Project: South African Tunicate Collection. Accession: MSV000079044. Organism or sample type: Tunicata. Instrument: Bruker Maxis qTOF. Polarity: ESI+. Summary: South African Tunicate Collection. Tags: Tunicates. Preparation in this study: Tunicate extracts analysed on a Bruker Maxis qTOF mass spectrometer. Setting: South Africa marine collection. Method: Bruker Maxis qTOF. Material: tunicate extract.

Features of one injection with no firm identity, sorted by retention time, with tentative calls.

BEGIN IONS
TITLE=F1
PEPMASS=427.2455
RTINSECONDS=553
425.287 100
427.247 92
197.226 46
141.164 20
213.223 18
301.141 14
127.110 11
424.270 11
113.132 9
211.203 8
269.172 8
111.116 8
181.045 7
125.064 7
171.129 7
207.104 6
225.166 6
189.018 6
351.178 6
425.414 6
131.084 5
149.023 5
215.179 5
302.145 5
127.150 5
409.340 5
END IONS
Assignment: Small ions: 141.164 C10H21+, 113.132 C8H17+, 111.116 C8H15+.

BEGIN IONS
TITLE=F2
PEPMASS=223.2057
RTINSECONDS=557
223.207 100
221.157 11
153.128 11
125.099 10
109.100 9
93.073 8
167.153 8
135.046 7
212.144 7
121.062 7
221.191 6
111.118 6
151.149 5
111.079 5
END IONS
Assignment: Ion formula probably C15H27O+.

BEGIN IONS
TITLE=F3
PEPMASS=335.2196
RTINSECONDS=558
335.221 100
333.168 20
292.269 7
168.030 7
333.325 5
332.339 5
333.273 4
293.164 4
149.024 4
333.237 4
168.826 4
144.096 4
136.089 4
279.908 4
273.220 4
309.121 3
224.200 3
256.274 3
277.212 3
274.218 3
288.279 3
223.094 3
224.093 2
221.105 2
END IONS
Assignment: Ion formula probably C18H32NaO4+. Another ion of the same compound would help confirm this.

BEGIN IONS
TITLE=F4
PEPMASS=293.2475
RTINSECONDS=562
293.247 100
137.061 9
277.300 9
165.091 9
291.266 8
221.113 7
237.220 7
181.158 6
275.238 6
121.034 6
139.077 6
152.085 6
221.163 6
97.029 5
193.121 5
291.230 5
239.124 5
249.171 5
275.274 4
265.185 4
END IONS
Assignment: Ion formula probably C19H33O2+.

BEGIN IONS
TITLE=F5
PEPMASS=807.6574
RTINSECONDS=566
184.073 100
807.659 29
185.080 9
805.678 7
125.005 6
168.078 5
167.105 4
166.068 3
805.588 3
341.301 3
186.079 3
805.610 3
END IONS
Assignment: Probably PC 36:0, C44H88NO8P, as [M+NH4]+. (p = 0.82).
Peak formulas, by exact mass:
168.078 C5H15NO3P+
184.073 C5H15NO4P+
185.080 C9H13O4+
807.659 C44H92N2O8P+ precursor

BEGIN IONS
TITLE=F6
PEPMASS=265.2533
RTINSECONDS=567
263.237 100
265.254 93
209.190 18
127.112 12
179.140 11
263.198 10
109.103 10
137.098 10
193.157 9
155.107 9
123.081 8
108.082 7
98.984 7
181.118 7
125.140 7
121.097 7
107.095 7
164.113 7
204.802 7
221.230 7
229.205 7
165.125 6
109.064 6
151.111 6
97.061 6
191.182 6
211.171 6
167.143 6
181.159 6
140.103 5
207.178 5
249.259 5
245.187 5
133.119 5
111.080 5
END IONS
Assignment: Ion formula probably C18H33O+.

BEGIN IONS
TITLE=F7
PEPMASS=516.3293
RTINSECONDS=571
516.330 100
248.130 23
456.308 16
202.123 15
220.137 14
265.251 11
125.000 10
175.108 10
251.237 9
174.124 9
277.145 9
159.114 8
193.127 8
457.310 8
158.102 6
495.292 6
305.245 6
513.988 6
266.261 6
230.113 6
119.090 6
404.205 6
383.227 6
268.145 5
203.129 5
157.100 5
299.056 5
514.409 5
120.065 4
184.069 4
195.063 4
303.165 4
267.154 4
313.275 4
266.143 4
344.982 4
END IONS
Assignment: Ion formula probably C28H47NNaO6+. (p = 0.63).
Peak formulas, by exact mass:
120.065 C4H10NO3+
174.124 C10H17NNa+
195.063 C8H12NaO4+
202.123 C13H16NO+
248.130 C14H18NO3+
265.251 C16H34NaO+
277.145 C16H21O4+
305.245 C18H34NaO2+
313.275 C19H37O3+
404.205 C20H31NNaO6+
456.308 C26H43NNaO4+ (C2H4O2 lost)
516.330 C28H47NNaO6+ precursor

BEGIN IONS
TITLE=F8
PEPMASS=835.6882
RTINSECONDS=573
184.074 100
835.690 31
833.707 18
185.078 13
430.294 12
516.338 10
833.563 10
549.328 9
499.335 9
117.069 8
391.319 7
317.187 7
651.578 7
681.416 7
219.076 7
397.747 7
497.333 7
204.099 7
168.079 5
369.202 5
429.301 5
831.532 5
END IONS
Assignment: Ion formula probably C46H96N2O8P+. (p = 0.83).
Peak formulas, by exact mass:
117.069 C9H9+
168.079 C5H15NO3P+
184.074 C5H15NO4P+
497.333 C23H50N2O7P+
651.578 C36H80N2O5P+
835.690 C46H96N2O8P+ precursor

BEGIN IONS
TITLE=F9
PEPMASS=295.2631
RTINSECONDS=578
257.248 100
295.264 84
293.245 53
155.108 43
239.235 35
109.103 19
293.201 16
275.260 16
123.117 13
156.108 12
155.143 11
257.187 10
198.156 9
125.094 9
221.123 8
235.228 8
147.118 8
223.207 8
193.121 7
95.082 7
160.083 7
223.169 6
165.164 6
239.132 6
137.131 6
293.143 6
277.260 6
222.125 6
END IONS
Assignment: Ion formula probably C19H35O2+. A better scan would help confirm this. (p = 0.85).
Peak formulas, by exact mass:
123.117 C9H15+
147.118 C11H15+
155.108 C9H15O2+
155.143 C10H19O+
165.164 C12H21+
223.169 C14H23O2+ (C5H12 lost)
223.207 C15H27O+ (C4H8O lost)
257.248 C16H33O2+ (C3H2 lost)
295.264 C19H35O2+ precursor

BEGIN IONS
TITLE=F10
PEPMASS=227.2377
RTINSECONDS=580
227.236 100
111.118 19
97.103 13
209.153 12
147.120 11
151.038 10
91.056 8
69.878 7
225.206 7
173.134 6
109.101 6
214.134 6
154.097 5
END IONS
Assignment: Composition C15H31O+; not identified further. A better scan would help confirm this.

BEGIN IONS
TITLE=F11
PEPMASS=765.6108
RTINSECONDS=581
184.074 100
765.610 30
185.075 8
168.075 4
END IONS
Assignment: Ion formula probably C41H86N2O8P+. A better scan would help confirm this. (p = 0.72).
Peak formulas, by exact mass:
184.074 C5H15NO4P+
765.610 C41H86N2O8P+ precursor

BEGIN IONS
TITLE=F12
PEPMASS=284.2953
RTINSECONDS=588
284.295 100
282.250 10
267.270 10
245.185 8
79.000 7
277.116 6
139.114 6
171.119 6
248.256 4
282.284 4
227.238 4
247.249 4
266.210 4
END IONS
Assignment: Ion formula probably C18H38NO+.

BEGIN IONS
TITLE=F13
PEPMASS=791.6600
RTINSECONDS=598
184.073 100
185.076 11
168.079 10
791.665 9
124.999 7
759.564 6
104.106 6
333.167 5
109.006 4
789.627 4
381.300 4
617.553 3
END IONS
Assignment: Ion formula probably C44H92N2O7P+. A better scan would help confirm this. (p = 0.61).
Peak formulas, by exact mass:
104.106 C5H14NO+
168.079 C5H15NO3P+
184.073 C5H15NO4P+
791.665 C44H92N2O7P+ precursor

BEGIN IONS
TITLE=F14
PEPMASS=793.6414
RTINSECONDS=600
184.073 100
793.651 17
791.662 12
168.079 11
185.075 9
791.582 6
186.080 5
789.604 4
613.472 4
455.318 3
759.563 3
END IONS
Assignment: C43H90N2O8P+; most likely C43H86NO8P as [M+NH4]+. No structure assigned. A better scan would help confirm this. (p = 0.84).
Peak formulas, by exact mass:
168.079 C5H15NO3P+
184.073 C5H15NO4P+
793.651 C43H90N2O8P+ precursor

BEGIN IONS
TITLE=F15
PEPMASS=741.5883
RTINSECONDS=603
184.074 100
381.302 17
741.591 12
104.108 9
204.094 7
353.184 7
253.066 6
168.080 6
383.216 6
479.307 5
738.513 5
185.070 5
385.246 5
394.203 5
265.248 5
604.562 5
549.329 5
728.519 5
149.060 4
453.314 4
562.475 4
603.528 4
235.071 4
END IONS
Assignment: Ion formula probably C42H82N2O6P+. (p = 0.83).
Peak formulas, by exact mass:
104.108 C5H14NO+
149.060 C9H9O2+
184.074 C5H15NO4P+
385.246 C16H38N2O6P+
453.314 C26H46O4P+
741.591 C42H82N2O6P+ precursor
